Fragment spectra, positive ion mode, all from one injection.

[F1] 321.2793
VERY STRONG (> 50 %): 321.279 [C21H37O2+ precursor]
MEDIUM (4–15 %): 81.070 [C6H9+],87.044 [C4H7O2+],95.085 [C7H11+],113.059 [C6H9O2+],121.100,133.100,303.268 [C21H35O+]
WEAK (≤ 4 %): 79.051,81.034 [C5H5O+],83.086 [C6H11+],93.070 [C7H9+],94.071,95.048,97.098,105.068,107.085 [C8H11+],109.100,117.072,119.085,131.085 [C10H11+],135.115,137.135,145.100,147.116 [C11H15+],149.134 [C11H17+],159.121,163.150,173.112,173.132 [C13H17+],175.151,181.163,187.150,191.185,285.255,319.230
Tentatively the lipid FA 21:3 (C21H36O2, [M+H]+). Confidence 0.56. tR 6.7 min.

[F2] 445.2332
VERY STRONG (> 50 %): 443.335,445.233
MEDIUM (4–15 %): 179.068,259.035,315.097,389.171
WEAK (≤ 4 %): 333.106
Best ion formula, uncertain: C20H39NaO7P+. tR 6.6 min.

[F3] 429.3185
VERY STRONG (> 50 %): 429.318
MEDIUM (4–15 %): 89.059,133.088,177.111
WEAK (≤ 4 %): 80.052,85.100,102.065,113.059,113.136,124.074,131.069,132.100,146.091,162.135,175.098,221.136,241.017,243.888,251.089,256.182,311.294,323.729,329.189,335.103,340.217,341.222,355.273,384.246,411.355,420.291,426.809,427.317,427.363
Best ion formula, uncertain: C22H46NaO6+. This scan alone may not settle the call. tR 6.6 min.

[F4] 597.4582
VERY STRONG (> 50 %): 89.061 [C4H9O2+],133.086 [C6H13O3+],177.111,595.252,597.458 [C31H65O10+ precursor]
STRONG (15–50 %): 183.209,221.140 [C10H21O5+],315.293,415.255 [C18H39O10+]
MEDIUM (4–15 %): 85.101 [C6H13+],86.103,87.044 [C4H7O2+],99.120,117.089,127.145,131.070 [C6H11O3+],134.090,184.214,239.149 [C10H23O6+],265.167,271.264 [C17H35O2+],283.176 [C12H27O7+],309.191 [C14H29O7+],311.257 [C19H35O3+],312.262,327.197,354.213,375.139,377.337,397.239,416.258,473.220,474.217,509.396,553.435 [C29H61O9+],595.345
Best ion formula, uncertain: C31H65O10+. Likely class: Organooxygen compounds. Confidence 0.52. tR 6.7 min.
Candidates for C31H64O10 [M+H]+, with the chance of each: CCCCCCCCCCCCCOCCOCCOCCOCCOCCOCCOCCOCCOCCO 0.26; not listed 0.74

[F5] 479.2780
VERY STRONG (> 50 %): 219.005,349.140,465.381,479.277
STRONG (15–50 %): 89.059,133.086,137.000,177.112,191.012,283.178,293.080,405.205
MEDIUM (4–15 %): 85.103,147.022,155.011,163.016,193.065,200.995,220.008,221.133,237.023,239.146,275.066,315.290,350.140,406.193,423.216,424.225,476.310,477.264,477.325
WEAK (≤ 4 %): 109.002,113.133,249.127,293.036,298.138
Precursor loses C4H8 to 423.216. Fragments with one fitting formula: 89.059 C4H9O2+. No formula scored well. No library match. tR 6.6 min.

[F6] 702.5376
VERY STRONG (> 50 %): 702.535 [C35H76NO12+ precursor]
STRONG (15–50 %): 89.060 [C4H9O2+],133.087 [C6H13O3+],685.510 [C35H73O12+]
MEDIUM (4–15 %): 85.101 [C6H13+],177.112 [C8H17O4+]
WEAK (≤ 4 %): 87.043,90.064,99.115,113.134,117.092 [C6H13O2+],127.148 [C9H19+],131.070,134.089,141.160,175.091,183.212 [C13H27+],203.128 [C10H19O4+],221.141,265.165 [C12H25O6+],271.264 [C17H35O2+],315.288,325.205,365.137,365.266,405.246,459.284,503.301,532.372,641.487 [C33H69O11+],655.439,685.420,686.523,687.523,699.427,699.498
[M+NH4]+ of C35H72O12; a weak lead is CCCCCCCCCCCCCOCCOCCOCCOCCOCCOCCOCCOCCOCCOCCOCCO or something close to it. Likely class: Organooxygen compounds. Confidence 0.52. tR 6.6 min.
Candidates for C35H72O12 [M+NH4]+, with the chance of each: CCCCCCCCCCCCCOCCOCCOCCOCCOCCOCCOCCOCCOCCOCCOCCO 0.41; CC(C)CCCCCCCCCCOCCOCCOCCOCCOCCOCCOCCOCCOCCOCCOCCO 0.07; not listed 0.52

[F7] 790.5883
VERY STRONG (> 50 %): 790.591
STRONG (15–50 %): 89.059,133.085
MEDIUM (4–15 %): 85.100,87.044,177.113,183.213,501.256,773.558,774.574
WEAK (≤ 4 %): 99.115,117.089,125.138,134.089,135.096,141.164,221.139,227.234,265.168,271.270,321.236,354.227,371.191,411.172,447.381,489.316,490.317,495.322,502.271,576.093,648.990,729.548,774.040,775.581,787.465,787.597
Best ion formula, uncertain: C39H84NO14+. This scan alone may not settle the call. tR 6.6 min.

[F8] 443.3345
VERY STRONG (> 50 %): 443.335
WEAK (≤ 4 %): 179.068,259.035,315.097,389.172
Composition C23H48NaO6+; not identified further. This ion alone may not settle the call. tR 6.7 min.

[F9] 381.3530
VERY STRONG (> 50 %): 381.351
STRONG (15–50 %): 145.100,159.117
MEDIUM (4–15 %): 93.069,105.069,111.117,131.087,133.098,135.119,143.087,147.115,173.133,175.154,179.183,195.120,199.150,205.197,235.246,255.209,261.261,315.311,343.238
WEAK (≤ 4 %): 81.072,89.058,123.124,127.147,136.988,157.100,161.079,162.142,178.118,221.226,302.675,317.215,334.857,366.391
Best ion formula, uncertain: C28H45+. This scan alone may not settle the call. tR 6.8 min.

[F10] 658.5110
VERY STRONG (> 50 %): 658.511 [C33H72NO11+ precursor]
STRONG (15–50 %): 89.059 [C4H9O2+],641.486 [C33H69O11+]
MEDIUM (4–15 %): 133.085 [C6H13O3+],177.112 [C8H17O4+],642.487
WEAK (≤ 4 %): 85.100,87.045 [C4H7O2+],99.119,113.134,117.088,127.149 [C9H19+],131.074,134.090,178.119,183.212,189.111,221.142,227.240,228.240,239.152,271.262 [C17H35O2+],287.164 [C18H23O3+],309.189,315.292,321.250,327.205,353.213,361.277,362.272,371.225,403.346,459.285,597.461 [C31H65O10+],655.396,656.499
[M+NH4]+ of C33H68O11; a weak lead is C13-Alcohol-10-ethoxylate, CCCCCCCCCCCCCOCCOCCOCCOCCOCCOCCOCCOCCOCCOCCO or something close to it. Likely class: Organooxygen compounds. Confidence 0.52. tR 6.7 min.
Candidates for C33H68O11 [M+NH4]+, with the chance of each: C13-Alcohol-10-ethoxylate, CCCCCCCCCCCCCOCCOCCOCCOCCOCCOCCOCCOCCOCCOCCO 0.40; CC(C)CCCCCCCCCCOCCOCCOCCOCCOCCOCCOCCOCCOCCOCCO 0.07; not listed 0.53

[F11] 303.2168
VERY STRONG (> 50 %): 89.024 [C3H5O3+],145.086 [C7H13O3+]
MEDIUM (4–15 %): 146.089,201.149 [C11H21O3+],219.164
WEAK (≤ 4 %): 173.079
[M+H]+ of C16H30O5, probably dibutyl 2-butoxybutanedioate, CCCCOC(=O)CC(OCCCC)C(=O)OCCCC. Confidence 0.72. tR 6.6 min.
Candidates for C16H30O5 [M+H]+, with the chance of each: dibutyl 2-butoxybutanedioate, CCCCOC(=O)CC(OCCCC)C(=O)OCCCC 0.72; bis(2-methylpropyl) 2-(2-methylpropoxy)butanedioate, CC(C)COC(=O)CC(OCC(C)C)C(=O)OCC(C)C 0.03; not listed 0.25

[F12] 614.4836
VERY STRONG (> 50 %): 614.485 [C31H68NO10+ precursor]
STRONG (15–50 %): 89.060 [C4H9O2+],133.086 [C6H13O3+],597.460 [C31H65O10+]
MEDIUM (4–15 %): 177.111,598.461
WEAK (≤ 4 %): 83.087,85.102 [C6H13+],87.041,99.117 [C7H15+],113.133 [C8H17+],117.087,127.148 [C9H19+],175.097,183.210,221.136,227.239,283.156,309.190,315.289 [C19H39O3+],327.201 [C14H31O8+],371.243,415.257,416.258,553.431 [C29H61O9+],597.361,599.460,611.471,612.474
[M+NH4]+ of C31H64O10; a weak lead is CCCCCCCCCCCCCOCCOCCOCCOCCOCCOCCOCCOCCOCCO or something close to it. Likely class: Organooxygen compounds. Confidence 0.51. tR 6.7 min.
Candidates for C31H64O10 [M+NH4]+, with the chance of each: CCCCCCCCCCCCCOCCOCCOCCOCCOCCOCCOCCOCCOCCO 0.37; CC(C)CCCCCCCCCCOCCOCCOCCOCCOCCOCCOCCOCCOCCO 0.06; CCCCCCCCCCC(C)COCCOCCOCCOCCOCCOCCOCCOCCOCCO 0.04; not listed 0.53

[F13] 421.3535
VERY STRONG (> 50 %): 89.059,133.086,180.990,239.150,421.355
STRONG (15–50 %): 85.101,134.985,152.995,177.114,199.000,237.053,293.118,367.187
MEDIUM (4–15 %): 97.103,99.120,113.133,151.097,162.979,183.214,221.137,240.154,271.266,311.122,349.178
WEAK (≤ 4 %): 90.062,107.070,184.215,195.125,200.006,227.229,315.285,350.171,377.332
Ion C23H49O6+, likely [M+H]+ of C23H48O6; structure open. tR 6.7 min.

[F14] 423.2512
VERY STRONG (> 50 %): 180.990 [C4H6O6P+]
STRONG (15–50 %): 152.995 [C3H6O5P+],162.979 [C4H4O5P+],199.000 [C4H8O7P+],237.053 [C8H14O6P+],293.115 [C12H22O6P+],311.126 [C12H24O7P+],367.188 [C16H32O7P+],423.252 [C20H40O7P+ precursor]
MEDIUM (4–15 %): 134.984 [C3H4O4P+],181.993,255.063 [C8H16O7P+],349.178 [C16H30O6P+],368.192
WEAK (≤ 4 %): 294.120
[M+H]+ of C20H39O7P, probably dibutyl 2-dibutoxyphosphorylbutanedioate, CCCCOC(=O)CC(C(=O)OCCCC)P(=O)(OCCCC)OCCCC. Confidence 0.76. tR 6.6 min.
Candidates for C20H39O7P [M+H]+, with the chance of each: dibutyl 2-dibutoxyphosphorylbutanedioate, CCCCOC(=O)CC(C(=O)OCCCC)P(=O)(OCCCC)OCCCC 0.76; not listed 0.24

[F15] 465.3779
VERY STRONG (> 50 %): 89.059,133.086,283.174 [C12H27O7+],463.209,465.377 [C25H53O7+ precursor]
STRONG (15–50 %): 85.101 [C6H13+],177.114,183.210,284.179
MEDIUM (4–15 %): 90.056,99.117 [C7H15+],110.061,113.134,117.094,125.134,127.149 [C9H19+],142.953,184.213,221.145,221.171,223.100,239.148 [C10H23O6+],271.265 [C17H35O2+],272.276,277.221,297.180,315.295,320.118,377.331,410.366,463.312
WEAK (≤ 4 %): 134.093,251.143,345.272,421.370,423.362
Ion C25H53O7+, likely [M+H]+ of C25H52O7; structure open. Likely class: Organooxygen compounds. This scan alone may not settle the call. Confidence 0.89. tR 6.8 min.
Candidates for C25H52O7 [M+H]+, with the chance of each: CCCCCCCCCCCCCOCCOCCOCCOCCOCCOCCO 0.27; CC(C)CCCCCCCCCCOCCOCCOCCOCCOCCOCCO 0.04; not listed 0.69

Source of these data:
Organism: Homo sapiens
Instrument: maXis
Material: feces
Title: Danone fermentation study
